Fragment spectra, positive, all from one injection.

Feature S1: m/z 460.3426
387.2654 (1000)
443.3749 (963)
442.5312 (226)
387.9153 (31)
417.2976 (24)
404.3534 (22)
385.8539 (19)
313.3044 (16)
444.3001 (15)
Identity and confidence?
Ion formula C28H46NO4+; adduct and structure open. This scan alone may not settle the call. Much of the strong signal is not assigned to this ion. Elutes at 1556 s.

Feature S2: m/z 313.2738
313.2737 (1000) = precursor
257.2473 (117) = C16H33O2+
95.0857 (112) = C7H11+
109.1013 (75) = C8H13+
123.1169 (47) = C9H15+
239.2368 (45) = C16H31O+
97.1013 (39) = C7H13+
137.1325 (20) = C10H17+
103.0755 (14) = C5H11O2+
111.1170 (14) = C8H15+
268.2715 (10)
221.2262 (10) = C16H29+
151.1482 (10) = C11H19+
117.0911 (7) = C6H13O2+
165.1637 (7) = C12H21+
125.1325 (7) = C9H17+
What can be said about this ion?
Likely the lipid MG 16:0 (C19H38O4, [M+H-H2O]+). Elutes at 1558 s.

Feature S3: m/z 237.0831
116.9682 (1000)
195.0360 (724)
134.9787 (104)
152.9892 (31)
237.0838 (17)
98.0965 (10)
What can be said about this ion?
Probably not a sample metabolite as such: calcium adduct ion, CaC8H21O3S+. Elutes at 1562 s.

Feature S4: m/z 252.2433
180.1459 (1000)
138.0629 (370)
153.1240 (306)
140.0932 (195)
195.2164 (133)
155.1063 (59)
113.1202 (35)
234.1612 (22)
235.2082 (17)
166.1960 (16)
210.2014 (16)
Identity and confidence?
Ion formula C15H30N3+; adduct and structure open. This scan alone may not settle the call. Much of the strong signal is not assigned to this ion. Elutes at 1581 s.

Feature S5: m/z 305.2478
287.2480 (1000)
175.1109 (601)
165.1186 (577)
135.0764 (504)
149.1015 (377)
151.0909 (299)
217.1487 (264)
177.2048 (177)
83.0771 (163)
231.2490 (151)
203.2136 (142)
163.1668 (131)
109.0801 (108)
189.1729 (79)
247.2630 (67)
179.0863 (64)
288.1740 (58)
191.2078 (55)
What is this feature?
Ion formula probably C20H33O2+. Much of the strong signal is not assigned to this ion. Elutes at 1595 s.

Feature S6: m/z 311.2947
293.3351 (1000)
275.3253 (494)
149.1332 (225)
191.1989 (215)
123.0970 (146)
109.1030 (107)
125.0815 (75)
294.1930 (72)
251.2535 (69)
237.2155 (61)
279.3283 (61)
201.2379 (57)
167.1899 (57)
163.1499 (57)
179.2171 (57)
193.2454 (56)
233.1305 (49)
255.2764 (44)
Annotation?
Ion formula probably C20H39O2+. Much of the strong signal is not assigned to this ion. Elutes at 1601 s.

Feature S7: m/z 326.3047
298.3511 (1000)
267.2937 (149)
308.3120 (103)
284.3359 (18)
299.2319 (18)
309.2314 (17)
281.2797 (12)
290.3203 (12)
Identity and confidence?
Ion formula probably C20H40NO2+. Much of the strong signal is not assigned to this ion. Elutes at 1608 s.

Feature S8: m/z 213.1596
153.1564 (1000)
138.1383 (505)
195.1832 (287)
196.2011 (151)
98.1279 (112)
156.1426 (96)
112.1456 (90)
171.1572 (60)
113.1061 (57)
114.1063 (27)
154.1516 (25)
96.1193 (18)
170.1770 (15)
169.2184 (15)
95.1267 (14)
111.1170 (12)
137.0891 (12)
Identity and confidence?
Ion formula C11H21N2O2+; adduct and structure open. This scan alone may not settle the call. Much of the strong signal is not assigned to this ion. Elutes at 1611 s.

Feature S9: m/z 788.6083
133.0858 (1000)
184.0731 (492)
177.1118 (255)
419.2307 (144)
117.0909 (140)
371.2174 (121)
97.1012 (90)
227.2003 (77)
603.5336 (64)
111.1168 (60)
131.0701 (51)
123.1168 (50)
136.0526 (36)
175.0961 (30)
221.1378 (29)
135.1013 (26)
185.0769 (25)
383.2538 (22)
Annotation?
By mass alone: 111.1168 C8H15+, 97.1012 C7H13+. No formula scored well. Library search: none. Elutes at 1614 s.

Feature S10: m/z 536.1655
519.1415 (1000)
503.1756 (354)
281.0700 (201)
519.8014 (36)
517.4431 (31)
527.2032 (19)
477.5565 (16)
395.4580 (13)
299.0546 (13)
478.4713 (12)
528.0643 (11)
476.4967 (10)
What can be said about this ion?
Reads as siloxane background ion. This scan alone may not settle the call. Elutes at 1629 s.

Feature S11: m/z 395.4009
395.3995 (1000) = precursor
99.0918 (852) = C5H11N2+
140.1434 (666) = C9H18N+
123.1168 (213) = C9H15+
155.1542 (140) = C9H19N2+
98.0965 (73) = C6H12N+
109.1012 (62) = C8H13+
322.3105 (62) = C21H40NO+
336.1856 (53)
95.0857 (42) = C7H11+
183.1489 (38) = C10H19N2O+
112.0759 (36) = C6H10NO+
377.3423 (32)
169.1333 (31)
256.2638 (29)
137.1326 (26)
111.1169 (25)
97.1014 (24)
Best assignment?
Ion formula probably C25H51N2O+. Elutes at 1636 s.

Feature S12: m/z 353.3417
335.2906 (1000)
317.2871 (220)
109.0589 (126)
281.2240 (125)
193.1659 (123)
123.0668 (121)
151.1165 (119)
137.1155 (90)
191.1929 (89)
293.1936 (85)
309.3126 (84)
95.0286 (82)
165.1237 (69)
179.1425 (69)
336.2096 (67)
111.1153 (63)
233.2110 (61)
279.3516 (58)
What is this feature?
Ion formula C23H45O2+; adduct and structure open. This scan alone may not settle the call. Much of the strong signal is not assigned to this ion. Elutes at 1641 s.

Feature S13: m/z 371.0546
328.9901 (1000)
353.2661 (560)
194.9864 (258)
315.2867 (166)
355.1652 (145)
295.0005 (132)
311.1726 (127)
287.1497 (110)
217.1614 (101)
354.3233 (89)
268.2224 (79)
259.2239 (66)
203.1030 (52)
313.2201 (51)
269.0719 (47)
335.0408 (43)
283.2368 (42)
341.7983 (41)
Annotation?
Reads as metal adduct ion. This scan alone may not settle the call. Elutes at 1643 s.

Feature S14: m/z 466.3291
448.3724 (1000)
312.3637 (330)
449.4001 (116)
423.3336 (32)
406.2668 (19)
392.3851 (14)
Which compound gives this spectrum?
Ion formula probably C23H49NO6P+. Much of the strong signal is not assigned to this ion. Elutes at 1650 s.

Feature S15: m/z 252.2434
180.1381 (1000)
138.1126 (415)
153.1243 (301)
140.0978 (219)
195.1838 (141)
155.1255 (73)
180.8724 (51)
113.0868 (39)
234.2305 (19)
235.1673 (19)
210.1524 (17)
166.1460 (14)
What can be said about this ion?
Ion formula C15H30N3+; adduct and structure open. This scan alone may not settle the call. Much of the strong signal is not assigned to this ion. Elutes at 1651 s.

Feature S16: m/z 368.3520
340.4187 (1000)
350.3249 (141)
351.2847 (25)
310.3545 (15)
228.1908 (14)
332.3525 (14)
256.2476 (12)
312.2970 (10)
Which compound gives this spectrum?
Ion formula probably C23H46NO2+. This scan alone may not settle the call. Much of the strong signal is not assigned to this ion. Elutes at 1654 s.

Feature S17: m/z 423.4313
140.1066 (1000) = C8H14NO+
405.3959 (842)
406.4208 (213)
349.4214 (115)
350.3821 (104)
387.4501 (104)
363.2408 (54)
367.2785 (42)
123.0489 (40)
151.1124 (34)
339.2823 (32)
321.2315 (19)
311.2787 (16)
109.1096 (16)
395.3368 (15)
149.1213 (14)
139.1486 (14)
301.2738 (14)
Which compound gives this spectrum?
Ion formula probably C27H55N2O+. Elutes at 1656 s.

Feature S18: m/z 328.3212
310.3103 (1000) = C20H40NO+
328.3216 (695) = precursor
267.2679 (161) = C18H35O+
226.8850 (55)
300.2899 (43) = C18H38NO2+
298.3113 (37)
286.3104 (35)
300.3261 (34)
97.1013 (32)
226.2168 (25)
240.2308 (25)
198.1849 (23)
254.2471 (22)
268.2986 (21)
109.1015 (21)
212.2000 (20)
111.1165 (19)
282.3148 (17)
What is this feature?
Tentatively NAE 18:0, CCCCCCCCCCCCCCCCCC(=O)NCCO or a related isomer (C20H41NO2, [M+H]+). Elutes at 1657 s.
Structure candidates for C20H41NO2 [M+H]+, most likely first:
NAE 18:0, CCCCCCCCCCCCCCCCCC(=O)NCCO 0.35
N-(hydroxymethyl)-N-methyloctadecanamide, CCCCCCCCCCCCCCCCCC(=O)N(C)CO 0.07
none of these 0.58

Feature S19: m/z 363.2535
109.1012 (1000) = C8H13+
123.1168 (947) = C9H15+
137.0959 (806) = C9H13O+
121.1012 (723) = C9H13+
95.0856 (616) = C7H11+
135.1165 (530) = C10H15+
107.0857 (430) = C8H11+
111.1169 (426) = C8H15+
251.1976 (399)
97.1012 (375) = C7H13+
149.0232 (371) = C8H5O3+
149.1324 (367) = C11H17+
137.1327 (339) = C10H17+
123.0805 (305) = C8H11O+
177.1267 (291) = C12H17O+
151.1114 (286) = C10H15O+
151.1482 (282) = C11H19+
111.0805 (265) = C7H11O+
Which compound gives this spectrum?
Likely formula C22H34O4 ([M+H]+, ion C22H35O4+). Elutes at 1661 s.

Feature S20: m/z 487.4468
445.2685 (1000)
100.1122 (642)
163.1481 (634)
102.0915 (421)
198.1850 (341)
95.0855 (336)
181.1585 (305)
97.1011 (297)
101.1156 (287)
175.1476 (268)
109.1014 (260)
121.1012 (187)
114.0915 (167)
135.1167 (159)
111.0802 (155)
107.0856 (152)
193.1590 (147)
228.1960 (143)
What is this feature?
By mass alone: 163.1481 C12H19+, 135.1167 C10H15+, 121.1012 C9H13+, 109.1014 C8H13+, 107.0856 C8H11+, 100.1122 C6H14N+, 97.1011 C7H13+, 95.0855 C7H11+. No formula scored well. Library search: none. Elutes at 1669 s.

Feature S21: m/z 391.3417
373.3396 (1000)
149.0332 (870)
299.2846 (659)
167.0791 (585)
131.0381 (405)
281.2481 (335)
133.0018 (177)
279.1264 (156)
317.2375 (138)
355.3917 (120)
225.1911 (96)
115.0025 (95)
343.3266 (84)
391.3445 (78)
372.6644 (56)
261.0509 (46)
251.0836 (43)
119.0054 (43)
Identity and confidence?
Ion formula C22H47O5+; adduct and structure open. This scan alone may not settle the call. Much of the strong signal is not assigned to this ion. Elutes at 1688 s.

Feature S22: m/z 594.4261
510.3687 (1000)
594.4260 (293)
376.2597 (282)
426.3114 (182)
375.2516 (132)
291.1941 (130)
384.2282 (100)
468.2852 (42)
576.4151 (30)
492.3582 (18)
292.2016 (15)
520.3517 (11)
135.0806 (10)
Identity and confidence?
Candidate ion formulas, none certain: C34H61NO5P+ 0.36. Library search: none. Elutes at 1703 s.

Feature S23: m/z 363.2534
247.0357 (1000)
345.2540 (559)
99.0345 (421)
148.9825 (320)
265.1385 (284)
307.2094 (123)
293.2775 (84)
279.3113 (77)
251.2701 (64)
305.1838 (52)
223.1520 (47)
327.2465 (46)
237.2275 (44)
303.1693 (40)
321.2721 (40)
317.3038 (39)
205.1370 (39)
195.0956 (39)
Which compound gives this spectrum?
Ion formula C22H35O4+; adduct and structure open. This scan alone may not settle the call. Much of the strong signal is not assigned to this ion. Elutes at 1723 s.

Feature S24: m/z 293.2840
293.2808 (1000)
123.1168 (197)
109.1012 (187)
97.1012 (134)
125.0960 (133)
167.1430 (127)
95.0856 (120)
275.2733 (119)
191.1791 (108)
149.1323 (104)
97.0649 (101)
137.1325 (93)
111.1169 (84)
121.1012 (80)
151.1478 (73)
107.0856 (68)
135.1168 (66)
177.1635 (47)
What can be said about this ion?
Precursor loses H2O to 275.2733. By mass alone: 151.1478 C11H19+, 149.1323 C11H17+, 137.1325 C10H17+, 135.1168 C10H15+, 123.1168 C9H15+, 121.1012 C9H13+, 111.1169 C8H15+, 109.1012 C8H13+, 107.0856 C8H11+, 97.1012 C7H13+, 95.0856 C7H11+. No formula scored well. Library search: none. Elutes at 1733 s.

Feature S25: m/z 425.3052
425.3026 (1000) = precursor
211.1112 (560) = C15H15O+
267.1739 (416) = C19H23O+
323.2362 (246) = C23H31O+
321.2205 (211) = C23H29O+
140.1432 (173)
369.2417 (140) = C24H33O3+
341.2464 (120) = C23H33O2+
381.3151 (118) = C27H41O+
407.4002 (91)
141.1465 (86)
149.0598 (64) = C9H9O2+
123.1170 (54) = C9H15+
285.1841 (51) = C19H25O2+
109.1010 (49) = C8H13+
407.2932 (49) = C28H39O2+
135.0807 (42) = C9H11O+
139.0723 (42)
What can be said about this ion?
Ion formula probably C28H41O3+. Elutes at 1762 s.

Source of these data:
Organism: Homo sapiens
Acquired on: LTQ Orbitrap Velos
Study design: Primary human airway epithelial cells were infected with icMERS-CoV or mock-infected and collected over a time course (0 to 48 h) for lipidomics. The design allows comparison of infected versus mock cells at matched time points.
Time: 36 h
Material: primary human airway epithelial cells
Method: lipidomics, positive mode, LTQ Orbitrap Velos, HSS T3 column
Treatment: mock infection
Extract: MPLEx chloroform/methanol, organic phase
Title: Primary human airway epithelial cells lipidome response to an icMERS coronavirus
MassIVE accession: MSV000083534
